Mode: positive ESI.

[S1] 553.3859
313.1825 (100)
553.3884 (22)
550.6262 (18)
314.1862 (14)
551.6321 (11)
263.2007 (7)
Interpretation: Tentative composition C30H58NaO5S+. Observed at 462 s.
Candidates for C30H58O5S [M+Na]+, with the chance of each: Didodecyl 3,3'-sulphinylbispropionate, CCCCCCCCCCCCOC(=O)CC[S+]([O-])CCC(=O)OCCCCCCCCCCCC 37%; something else 63%

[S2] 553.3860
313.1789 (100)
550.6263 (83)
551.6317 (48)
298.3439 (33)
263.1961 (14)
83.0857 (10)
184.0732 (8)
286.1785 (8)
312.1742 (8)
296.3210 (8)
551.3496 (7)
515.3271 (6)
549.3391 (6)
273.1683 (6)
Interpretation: Tentative composition C30H58NaO5S+. Some main peaks are unassigned, so the spectrum may be mixed. Observed at 467 s.

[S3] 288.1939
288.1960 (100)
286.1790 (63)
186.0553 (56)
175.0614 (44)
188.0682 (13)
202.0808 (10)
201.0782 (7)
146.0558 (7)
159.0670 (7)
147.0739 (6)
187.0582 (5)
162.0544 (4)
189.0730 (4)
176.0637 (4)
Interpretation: Tentative composition C18H26NO2+. Observed at 473 s.

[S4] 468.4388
368.3476 (100)
311.2951 (62) C20H39O2+
468.4392 (43) precursor
370.3491 (14) C26H44N+ (loss of C3H14O3)
328.3138 (12)
447.3090 (12)
158.9633 (11)
287.1652 (10)
137.1307 (9) C10H17+
354.3461 (9)
312.3021 (9)
412.3493 (8)
102.0917 (8) C5H12NO+
369.4005 (8)
Interpretation: [M+H]+ of C29H57NO3; probably CCCCCCCCCCCCCCCCCC(=O)OCCN1C(C)(C)CC(O)CC1(C)C or a near isomer. Class: Fatty Acyls. Observed at 495 s.
Candidates for C29H57NO3 [M+H]+, with the chance of each: CCCCCCCCCCCCCCCCCC(=O)OCCN1C(C)(C)CC(O)CC1(C)C 72%; something else 28%

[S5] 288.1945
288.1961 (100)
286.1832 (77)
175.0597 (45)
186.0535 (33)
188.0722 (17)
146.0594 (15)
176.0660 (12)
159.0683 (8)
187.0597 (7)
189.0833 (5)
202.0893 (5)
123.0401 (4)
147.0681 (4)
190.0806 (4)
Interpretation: Tentative composition C18H26NO2+. This scan alone may not settle the call. Some main peaks are unassigned, so the spectrum may be mixed. Observed at 488 s.

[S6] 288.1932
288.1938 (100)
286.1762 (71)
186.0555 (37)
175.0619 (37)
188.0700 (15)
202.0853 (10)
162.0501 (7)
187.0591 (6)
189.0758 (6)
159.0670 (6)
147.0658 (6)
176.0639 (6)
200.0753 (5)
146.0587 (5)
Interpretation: Tentative composition C18H26NO2+. Observed at 475 s.

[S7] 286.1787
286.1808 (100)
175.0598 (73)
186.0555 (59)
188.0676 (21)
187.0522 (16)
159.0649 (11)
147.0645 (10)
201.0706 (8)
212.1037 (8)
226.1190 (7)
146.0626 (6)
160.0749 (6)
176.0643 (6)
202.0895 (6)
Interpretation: Likely calcium adduct ion: CaC15H29NNa+. Observed at 486 s.

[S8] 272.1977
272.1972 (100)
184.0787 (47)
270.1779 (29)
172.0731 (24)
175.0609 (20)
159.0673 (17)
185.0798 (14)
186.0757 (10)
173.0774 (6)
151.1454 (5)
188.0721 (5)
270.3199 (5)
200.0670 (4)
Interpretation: Likely magnesium adduct ion: MgC13H27N3Na+. This scan alone may not settle the call. Observed at 469 s.

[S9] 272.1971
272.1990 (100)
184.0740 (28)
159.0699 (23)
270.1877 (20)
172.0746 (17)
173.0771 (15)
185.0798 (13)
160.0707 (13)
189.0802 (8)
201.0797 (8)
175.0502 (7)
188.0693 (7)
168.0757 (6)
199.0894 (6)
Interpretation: Likely magnesium adduct ion: MgC13H27N3Na+. This scan alone may not settle the call. Observed at 472 s.

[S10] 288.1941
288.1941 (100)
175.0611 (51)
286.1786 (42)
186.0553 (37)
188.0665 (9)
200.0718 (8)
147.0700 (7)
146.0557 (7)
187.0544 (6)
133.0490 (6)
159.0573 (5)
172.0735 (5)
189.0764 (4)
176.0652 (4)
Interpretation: Ion formula C18H26NO2+; adduct and structure open. Observed at 507 s.

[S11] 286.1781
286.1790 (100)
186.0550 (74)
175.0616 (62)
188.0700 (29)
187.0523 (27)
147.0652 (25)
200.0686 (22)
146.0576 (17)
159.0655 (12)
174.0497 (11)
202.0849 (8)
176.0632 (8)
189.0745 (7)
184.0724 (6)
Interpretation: Likely calcium adduct ion: CaC15H29NNa+. Observed at 477 s.

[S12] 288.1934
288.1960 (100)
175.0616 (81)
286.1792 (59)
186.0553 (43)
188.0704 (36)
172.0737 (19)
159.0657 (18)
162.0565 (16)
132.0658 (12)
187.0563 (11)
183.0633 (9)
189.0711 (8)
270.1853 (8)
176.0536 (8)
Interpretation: Ion formula C18H26NO2+; adduct and structure open. Observed at 509 s.

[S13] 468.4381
368.3492 (100) C23H46NO2+
311.2968 (49) C20H39O2+
468.4380 (47) precursor
328.3213 (21) C20H42NO2+
369.3488 (14) C27H45+ (loss of C2H13NO3)
312.2938 (13)
102.0881 (12)
428.1220 (10)
204.0918 (7)
83.0892 (7)
447.9313 (6)
465.3664 (4)
Interpretation: Tentatively CCCCCCCCCCCCCCCCCC(=O)OCCN1C(C)(C)CC(O)CC1(C)C or a related isomer (C29H57NO3, [M+H]+). Class: Fatty Acyls. Observed at 465 s.
Candidates for C29H57NO3 [M+H]+, with the chance of each: CCCCCCCCCCCCCCCCCC(=O)OCCN1C(C)(C)CC(O)CC1(C)C 61%; something else 39%

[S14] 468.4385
368.3486 (100) C23H46NO2+
311.2895 (76)
468.4379 (63) precursor
369.3576 (41)
328.3174 (26) C20H42NO2+
312.3028 (15)
465.4458 (15)
395.3773 (12)
370.3550 (8)
465.2258 (7)
447.4706 (6)
412.3908 (6)
288.2151 (5)
Interpretation: [M+H]+ of C29H57NO3; probably CCCCCCCCCCCCCCCCCC(=O)OCCN1C(C)(C)CC(O)CC1(C)C or a near isomer. Class: Fatty Acyls. Observed at 475 s.
Candidates for C29H57NO3 [M+H]+, with the chance of each: CCCCCCCCCCCCCCCCCC(=O)OCCN1C(C)(C)CC(O)CC1(C)C 75%; something else 25%

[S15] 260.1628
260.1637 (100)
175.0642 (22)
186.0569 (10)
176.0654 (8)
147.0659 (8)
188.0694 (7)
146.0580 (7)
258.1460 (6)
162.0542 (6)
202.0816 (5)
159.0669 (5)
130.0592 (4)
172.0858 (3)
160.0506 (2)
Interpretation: Tentative composition C16H22NO2+. This scan alone may not settle the call. Observed at 473 s.

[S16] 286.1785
286.1779 (100) precursor
186.0526 (69)
175.0622 (58)
188.0690 (18) C11H10NO2+ (loss of C7H14)
200.0677 (11)
146.0611 (9) C9H8NO+
187.0579 (7)
147.0672 (7)
159.0687 (6)
202.0897 (6)
174.0577 (6)
161.0515 (5)
189.0737 (5)
284.2023 (4)
Interpretation: Likely formula C18H23NO2 ([M+H]+, ion C18H24NO2+). Class: Quinolines and derivatives. Observed at 467 s.
Candidates for C18H23NO2 [M+H]+, with the chance of each: 1-hydroxy-2-(non-1-en-1-yl)quinolin-4-one, CCCCCCCC=Cc1cc(=O)c2ccccc2n1O 31%; CCCCCCCC=Cc1[nH]c2ccccc2c(=O)c1O (in silico) 12%; something else 57%

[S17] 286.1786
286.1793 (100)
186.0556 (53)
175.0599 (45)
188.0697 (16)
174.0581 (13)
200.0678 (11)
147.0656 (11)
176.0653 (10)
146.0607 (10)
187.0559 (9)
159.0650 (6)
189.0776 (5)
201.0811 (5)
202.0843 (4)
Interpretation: Likely formula C18H23NO2 ([M+H]+, ion C18H24NO2+). Observed at 465 s.

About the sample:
Organism: Pseudomonas aeruginosa
Acquired on: microTOF LC
Preparation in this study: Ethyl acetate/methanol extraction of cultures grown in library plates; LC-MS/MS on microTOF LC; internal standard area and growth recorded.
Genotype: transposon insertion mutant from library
Extract: ethyl acetate/methanol
Strain: PA14
Title: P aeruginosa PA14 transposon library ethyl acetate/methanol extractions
